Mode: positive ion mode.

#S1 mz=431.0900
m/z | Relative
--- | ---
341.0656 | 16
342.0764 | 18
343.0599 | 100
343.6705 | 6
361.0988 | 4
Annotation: Tentative formulas, best first: C20H19N2O7S+ (86% of fragment height). Elutes at 3078 s.

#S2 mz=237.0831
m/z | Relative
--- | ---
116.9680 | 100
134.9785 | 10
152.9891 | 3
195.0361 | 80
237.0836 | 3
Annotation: Probably not a sample metabolite as such: calcium adduct ion, CaC8H21O3S+. Confidence 0.93. Elutes at 2865 s.

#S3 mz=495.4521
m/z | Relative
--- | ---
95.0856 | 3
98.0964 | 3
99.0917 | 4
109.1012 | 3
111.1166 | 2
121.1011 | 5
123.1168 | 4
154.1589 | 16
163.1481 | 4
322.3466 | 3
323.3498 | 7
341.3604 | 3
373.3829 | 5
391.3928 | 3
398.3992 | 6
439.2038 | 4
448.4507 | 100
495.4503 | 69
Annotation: By mass alone: 154.1589 C10H20N+, 121.1011 C9H13+. Tentative formulas, best first: C30H59N2O3+ (87% of fragment height). Elutes at 2088 s.

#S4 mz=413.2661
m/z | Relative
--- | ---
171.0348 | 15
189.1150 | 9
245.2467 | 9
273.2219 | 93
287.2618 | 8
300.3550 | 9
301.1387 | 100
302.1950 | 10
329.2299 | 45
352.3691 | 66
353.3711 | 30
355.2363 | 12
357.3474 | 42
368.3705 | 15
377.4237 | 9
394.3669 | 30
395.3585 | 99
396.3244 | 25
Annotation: Best ion formula, uncertain: C24H38NaO4+. Elutes at 2121 s.

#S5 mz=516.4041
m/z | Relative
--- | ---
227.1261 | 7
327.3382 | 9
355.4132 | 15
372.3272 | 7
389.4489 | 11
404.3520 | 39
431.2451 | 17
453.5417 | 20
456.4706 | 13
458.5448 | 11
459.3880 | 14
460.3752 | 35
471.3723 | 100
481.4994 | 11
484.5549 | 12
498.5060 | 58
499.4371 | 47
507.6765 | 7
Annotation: Best ion formula, uncertain: C32H54NO4+. Elutes at 1959 s.

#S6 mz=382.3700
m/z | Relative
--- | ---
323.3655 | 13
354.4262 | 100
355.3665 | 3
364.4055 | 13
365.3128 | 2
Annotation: Best ion formula, uncertain: C24H48NO2+. Much of the strong signal is not assigned to this ion. Elutes at 2521 s.

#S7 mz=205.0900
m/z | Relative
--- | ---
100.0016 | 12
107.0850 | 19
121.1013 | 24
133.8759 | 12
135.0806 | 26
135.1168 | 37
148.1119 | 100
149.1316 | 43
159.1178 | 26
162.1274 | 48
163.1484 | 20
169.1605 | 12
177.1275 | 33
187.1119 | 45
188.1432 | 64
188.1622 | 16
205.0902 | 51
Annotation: Unknown. Elutes at 2445 s.

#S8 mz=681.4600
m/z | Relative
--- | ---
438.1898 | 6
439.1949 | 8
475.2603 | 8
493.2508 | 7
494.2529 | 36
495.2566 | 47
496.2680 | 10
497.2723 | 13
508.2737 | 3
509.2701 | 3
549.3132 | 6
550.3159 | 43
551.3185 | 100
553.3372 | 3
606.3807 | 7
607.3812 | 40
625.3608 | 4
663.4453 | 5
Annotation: Tentative formulas, best first: C38H65O10+ (78% of fragment height). Elutes at 3075 s.

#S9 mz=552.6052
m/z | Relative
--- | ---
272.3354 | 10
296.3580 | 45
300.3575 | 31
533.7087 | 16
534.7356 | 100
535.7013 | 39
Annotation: Reads as inorganic or metal-containing ion. Confidence 0.80. Elutes at 3968 s.

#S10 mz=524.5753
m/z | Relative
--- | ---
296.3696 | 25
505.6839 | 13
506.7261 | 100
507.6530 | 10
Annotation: Best ion formula, uncertain: C35H74NO+. Elutes at 3927 s.

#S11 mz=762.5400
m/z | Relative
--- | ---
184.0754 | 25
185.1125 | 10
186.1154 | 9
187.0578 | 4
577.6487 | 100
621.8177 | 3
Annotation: Best ion formula, uncertain: C44H77NO7P+. A better scan would help confirm this. Much of the strong signal is not assigned to this ion. Elutes at 3214 s.

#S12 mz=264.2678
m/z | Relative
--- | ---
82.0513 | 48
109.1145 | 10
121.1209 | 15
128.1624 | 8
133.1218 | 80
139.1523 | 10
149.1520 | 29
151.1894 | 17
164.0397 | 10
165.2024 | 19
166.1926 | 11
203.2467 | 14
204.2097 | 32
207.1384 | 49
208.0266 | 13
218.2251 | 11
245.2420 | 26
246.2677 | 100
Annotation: Losses from the precursor: C2H6O to 218.2251. Elutes at 3965 s.

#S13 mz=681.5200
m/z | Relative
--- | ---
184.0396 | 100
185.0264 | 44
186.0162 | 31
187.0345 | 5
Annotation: Tentative formulas, best first: C35H74N2O8P+ (88% of fragment height). Elutes at 2810 s.

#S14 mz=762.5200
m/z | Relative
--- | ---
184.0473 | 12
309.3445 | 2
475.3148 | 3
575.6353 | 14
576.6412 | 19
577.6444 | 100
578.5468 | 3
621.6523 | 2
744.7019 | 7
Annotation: Best ion formula, uncertain: C40H75NO10P+. The selected precursor is its M+2 isotope peak. Elutes at 2809 s.

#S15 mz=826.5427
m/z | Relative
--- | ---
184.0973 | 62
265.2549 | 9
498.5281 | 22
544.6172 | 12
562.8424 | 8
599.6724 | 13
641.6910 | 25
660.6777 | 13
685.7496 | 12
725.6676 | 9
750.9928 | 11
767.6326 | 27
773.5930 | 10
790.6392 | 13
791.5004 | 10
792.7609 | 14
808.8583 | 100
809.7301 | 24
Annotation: Best ion formula, uncertain: C41H81NO13P+. Much of the strong signal is not assigned to this ion. Elutes at 2730 s.

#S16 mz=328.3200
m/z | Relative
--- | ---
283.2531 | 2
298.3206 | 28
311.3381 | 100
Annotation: The ion is C20H42NO2+. A better scan would help confirm this. Much of the strong signal is not assigned to this ion. Elutes at 2230 s.

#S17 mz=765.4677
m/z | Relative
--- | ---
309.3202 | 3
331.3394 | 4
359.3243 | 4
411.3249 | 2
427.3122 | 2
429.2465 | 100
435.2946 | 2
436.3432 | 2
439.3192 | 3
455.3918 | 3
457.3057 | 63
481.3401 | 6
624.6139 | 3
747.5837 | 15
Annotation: The ion is C40H71NaO10P+. A better scan would help confirm this. Elutes at 2263 s.

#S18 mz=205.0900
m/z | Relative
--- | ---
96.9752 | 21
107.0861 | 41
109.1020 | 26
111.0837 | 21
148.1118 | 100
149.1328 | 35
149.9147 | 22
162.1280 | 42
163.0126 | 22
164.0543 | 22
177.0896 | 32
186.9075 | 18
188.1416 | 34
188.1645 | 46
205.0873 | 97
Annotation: By mass alone: 109.1020 C8H13+. Elutes at 3046 s.

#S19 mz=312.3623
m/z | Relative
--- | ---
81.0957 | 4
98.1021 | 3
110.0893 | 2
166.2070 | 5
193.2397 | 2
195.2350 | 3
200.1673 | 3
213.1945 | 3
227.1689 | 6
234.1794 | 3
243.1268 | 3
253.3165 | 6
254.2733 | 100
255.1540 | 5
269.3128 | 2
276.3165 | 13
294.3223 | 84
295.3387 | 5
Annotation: Best ion formula, uncertain: C21H46N+. Much of the strong signal is not assigned to this ion. Elutes at 1802 s.

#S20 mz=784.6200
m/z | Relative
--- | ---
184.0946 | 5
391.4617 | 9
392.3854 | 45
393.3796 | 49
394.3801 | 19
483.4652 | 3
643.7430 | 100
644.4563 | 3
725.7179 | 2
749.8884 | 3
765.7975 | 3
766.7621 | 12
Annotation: Best ion formula, uncertain: C45H87NO7P+. Much of the strong signal is not assigned to this ion. Elutes at 3776 s.

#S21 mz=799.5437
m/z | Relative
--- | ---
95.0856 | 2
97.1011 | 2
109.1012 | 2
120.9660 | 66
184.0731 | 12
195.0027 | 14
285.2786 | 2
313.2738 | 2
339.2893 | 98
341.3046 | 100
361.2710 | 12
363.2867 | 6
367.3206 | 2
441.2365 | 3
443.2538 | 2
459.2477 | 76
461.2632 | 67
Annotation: Best ion formula, uncertain: C42H81NaO10P+. Elutes at 3151 s.

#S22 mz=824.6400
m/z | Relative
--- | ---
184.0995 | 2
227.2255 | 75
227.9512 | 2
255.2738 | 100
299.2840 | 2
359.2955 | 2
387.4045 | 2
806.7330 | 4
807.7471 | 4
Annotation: Best ion formula, uncertain: C44H90NO12+. A better scan would help confirm this. Much of the strong signal is not assigned to this ion. Elutes at 2768 s.

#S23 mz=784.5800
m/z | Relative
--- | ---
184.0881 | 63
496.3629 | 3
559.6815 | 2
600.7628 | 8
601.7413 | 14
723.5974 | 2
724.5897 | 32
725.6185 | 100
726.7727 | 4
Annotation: Best ion formula, uncertain: C44H83NO8P+. A better scan would help confirm this. Elutes at 3371 s.

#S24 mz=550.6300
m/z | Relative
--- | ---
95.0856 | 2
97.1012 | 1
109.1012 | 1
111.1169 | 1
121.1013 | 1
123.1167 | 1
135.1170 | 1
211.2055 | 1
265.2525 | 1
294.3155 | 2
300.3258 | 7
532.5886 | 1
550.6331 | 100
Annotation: By mass alone: 109.1012 C8H13+, 97.1012 C7H13+, 95.0856 C7H11+. Elutes at 3943 s.

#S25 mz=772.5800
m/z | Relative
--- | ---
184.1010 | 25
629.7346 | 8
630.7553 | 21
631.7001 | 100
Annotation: Best ion formula, uncertain: C43H81NO8P+. The selected precursor is its M+2 isotope peak. Elutes at 3562 s.

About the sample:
Source: Homo sapiens
Acquired on: LTQ Orbitrap Velos
Sample metadata: material: primary human airway epithelial cells; time: 0 h; treatment: icMERS-CoV infection; method: lipidomics LC-MS/MS positive mode, HSS T3 column, LTQ Orbitrap Velos
Title: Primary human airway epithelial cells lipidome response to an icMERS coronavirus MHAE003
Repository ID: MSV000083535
